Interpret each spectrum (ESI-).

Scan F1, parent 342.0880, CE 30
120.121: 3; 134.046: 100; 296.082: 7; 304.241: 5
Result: Tentative composition C12H16N5O5S-. Eluted at 580 s.
Peaks: 296.082: C11H14N5O3S- (CH2O2 lost)

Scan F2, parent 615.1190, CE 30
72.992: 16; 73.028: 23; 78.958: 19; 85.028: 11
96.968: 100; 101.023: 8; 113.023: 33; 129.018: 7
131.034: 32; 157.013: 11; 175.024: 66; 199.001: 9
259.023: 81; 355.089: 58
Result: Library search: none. Formula candidates: C18H32O21P-, score 0.33. Fragments with one fitting formula: 73.028 C3H5O2-, 72.992 C2HO3-. Eluted at 583 s.

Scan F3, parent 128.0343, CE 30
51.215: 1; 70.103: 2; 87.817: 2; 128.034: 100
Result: Tentative composition C5H6NO3-. A better scan would help confirm this. Eluted at 584 s.

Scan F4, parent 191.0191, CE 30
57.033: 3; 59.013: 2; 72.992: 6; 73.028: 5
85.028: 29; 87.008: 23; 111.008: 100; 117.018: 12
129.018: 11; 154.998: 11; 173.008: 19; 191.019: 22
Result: Likely Citric acid, O=C(O)CC(O)(CC(=O)O)C(=O)O or a close isomer (C6H8O7, [M-H]-). Eluted at 576 s.
Peaks: 191.019: precursor | 173.008: C6H5O6- (H2O lost) | 129.018: C5H5O4- (CH2O3 lost) | 117.018: C4H5O4- (C2H2O3 lost) | 111.008: C5H3O3- (CH4O4 lost) | 87.008: C3H3O3- | 85.028: C4H5O2- | 73.028: C3H5O2- | 72.992: C2HO3-
Ranked candidates for C6H8O7 [M-H]-: Citric acid, O=C(O)CC(O)(CC(=O)O)C(=O)O 0.46 | other 0.54

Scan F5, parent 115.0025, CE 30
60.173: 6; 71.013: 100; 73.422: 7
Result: Tentative composition C4H3O4-. A better scan would help confirm this. Eluted at 588 s.
Peaks: 71.013: C3H3O2- (CO2 lost)

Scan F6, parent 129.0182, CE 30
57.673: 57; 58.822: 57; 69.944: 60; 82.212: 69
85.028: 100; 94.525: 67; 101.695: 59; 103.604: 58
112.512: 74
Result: Tentative composition C5H5O4-. Possibly formed in the source. Some main peaks are unassigned, so the spectrum may be mixed. Eluted at 589 s.

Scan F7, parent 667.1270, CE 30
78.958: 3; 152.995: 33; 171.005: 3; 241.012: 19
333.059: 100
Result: Tentative composition C18H37O22P2-. Eluted at 585 s.
Peaks: 152.995: C3H6O5P-

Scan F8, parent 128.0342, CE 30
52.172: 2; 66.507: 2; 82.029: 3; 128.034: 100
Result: Composition C5H6NO3-; not identified further. A better scan would help confirm this. Eluted at 591 s.

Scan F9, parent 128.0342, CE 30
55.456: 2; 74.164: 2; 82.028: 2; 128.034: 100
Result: Tentative composition C5H6NO3-. A better scan would help confirm this. Eluted at 581 s.

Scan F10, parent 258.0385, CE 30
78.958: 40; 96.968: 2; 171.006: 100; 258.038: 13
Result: [M-H]- of C6H14NO8P; best candidate, uncertain: glycero-3-phosphoserine, NC(COP(=O)(O)OCC(O)CO)C(=O)O. Likely class: Glycerophospholipids. Eluted at 572 s.
Peaks: 258.038: precursor | 171.006: C3H8O6P- (C3H5NO2 lost) | 78.958: O3P-
Ranked candidates for C6H14NO8P [M-H]-: glycero-3-phosphoserine, NC(COP(=O)(O)OCC(O)CO)C(=O)O 0.64 | NC(COP(=O)(O)OC(CO)CO)C(=O)O 0.05 | other 0.31

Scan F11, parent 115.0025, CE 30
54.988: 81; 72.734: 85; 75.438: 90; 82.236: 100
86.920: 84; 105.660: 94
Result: Tentative composition C4H3O4-. A better scan would help confirm this. Some main peaks are unassigned, so the spectrum may be mixed. Eluted at 592 s.

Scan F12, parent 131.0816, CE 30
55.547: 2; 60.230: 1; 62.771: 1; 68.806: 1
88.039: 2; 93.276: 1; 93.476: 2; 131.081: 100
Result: Composition C5H11N2O2-; not identified further. A better scan would help confirm this. Eluted at 572 s.

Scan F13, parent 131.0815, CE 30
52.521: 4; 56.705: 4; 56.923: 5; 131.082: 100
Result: Composition C5H11N2O2-; not identified further. A better scan would help confirm this. Eluted at 575 s.

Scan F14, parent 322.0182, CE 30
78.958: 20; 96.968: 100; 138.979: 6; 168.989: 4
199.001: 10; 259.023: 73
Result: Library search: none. Formula candidates: C6H13NO12P-, score 0.54. Assuming C6H13NO12P-: fragments: 199.001 C4H8O7P-, 138.979 C2H4O5P-, 96.968 H2O4P-, 78.958 O3P-. Eluted at 582 s.

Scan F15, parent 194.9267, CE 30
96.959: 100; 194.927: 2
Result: Reads as inorganic or metal-containing ion. A better scan would help confirm this. Eluted at 592 s.

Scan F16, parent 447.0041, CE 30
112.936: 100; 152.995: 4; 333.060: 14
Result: Reads as inorganic or metal-containing ion. Eluted at 586 s.

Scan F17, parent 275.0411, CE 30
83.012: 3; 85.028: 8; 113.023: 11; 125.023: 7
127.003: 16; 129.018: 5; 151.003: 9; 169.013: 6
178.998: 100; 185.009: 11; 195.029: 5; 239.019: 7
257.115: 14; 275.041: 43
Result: Tentative composition C10H11O9-. Eluted at 583 s.
Peaks: 275.041: precursor | 239.019: C10H7O7- (2 H2O lost) | 195.029: C9H7O5- (CH4O4 lost) | 185.009: C7H5O6- (C3H6O3 lost) | 169.013: C7H5O5- | 129.018: C5H5O4- | 127.003: C5H3O4- | 125.023: C6H5O3- | 113.023: C5H5O3- | 85.028: C4H5O2-

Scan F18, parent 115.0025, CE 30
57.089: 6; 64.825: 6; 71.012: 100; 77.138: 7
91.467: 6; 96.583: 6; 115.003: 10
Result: Composition C4H3O4-; not identified further. A better scan would help confirm this. Eluted at 581 s.
Peaks: 115.003: precursor | 71.012: C3H3O2- (CO2 lost)

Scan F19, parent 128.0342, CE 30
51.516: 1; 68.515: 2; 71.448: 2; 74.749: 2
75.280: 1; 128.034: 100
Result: Tentative composition C5H6NO3-. A better scan would help confirm this. Eluted at 588 s.

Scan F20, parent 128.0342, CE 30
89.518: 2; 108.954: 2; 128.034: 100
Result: Tentative composition C5H6NO3-. A better scan would help confirm this. Eluted at 573 s.

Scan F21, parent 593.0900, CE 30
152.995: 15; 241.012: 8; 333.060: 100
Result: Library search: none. Formula candidates: C17H26N2O19P-, score 0.09. Eluted at 585 s.

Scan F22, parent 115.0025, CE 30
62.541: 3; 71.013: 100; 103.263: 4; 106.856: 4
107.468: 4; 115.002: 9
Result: Tentative composition C4H3O4-. A better scan would help confirm this. Eluted at 573 s.
Peaks: 115.002: precursor | 71.013: C3H3O2- (CO2 lost)

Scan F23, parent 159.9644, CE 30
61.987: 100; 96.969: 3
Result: Probably not a sample metabolite as such: salt cluster ion, H3NO7P-. A better scan would help confirm this. Eluted at 576 s.

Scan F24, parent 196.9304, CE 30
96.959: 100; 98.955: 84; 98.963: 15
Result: Reads as inorganic or metal-containing ion. The spectrum may be mixed. Eluted at 593 s.

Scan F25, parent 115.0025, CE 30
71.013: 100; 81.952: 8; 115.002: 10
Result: Composition C4H3O4-; not identified further. A better scan would help confirm this. Eluted at 585 s.
Peaks: 115.002: precursor | 71.013: C3H3O2- (CO2 lost)

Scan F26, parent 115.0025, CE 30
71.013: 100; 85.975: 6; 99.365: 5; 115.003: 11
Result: Tentative composition C4H3O4-. A better scan would help confirm this. Eluted at 577 s.
Peaks: 115.003: precursor | 71.013: C3H3O2- (CO2 lost)

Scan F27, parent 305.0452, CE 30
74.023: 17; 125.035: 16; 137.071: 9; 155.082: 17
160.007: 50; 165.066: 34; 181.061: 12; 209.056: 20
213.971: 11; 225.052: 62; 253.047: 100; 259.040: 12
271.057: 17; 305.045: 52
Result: Tentative composition C10H13N2O7S-. Eluted at 579 s.

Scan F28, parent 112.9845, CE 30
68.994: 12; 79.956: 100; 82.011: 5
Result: Tentative composition C2F3O2-. The spectrum may be mixed. Eluted at 589 s.

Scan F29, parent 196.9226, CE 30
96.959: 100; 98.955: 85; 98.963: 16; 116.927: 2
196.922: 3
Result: Reads as inorganic or metal-containing ion. Eluted at 592 s.

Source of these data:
Species: Arabidopsis thaliana
MS platform: Thermo Q Exactive HF hybrid Orbitrap
Material: plant tissue
Method: HILIC amide, negative mode
Title: Arabidopsis Nit1 knockout metabolomics
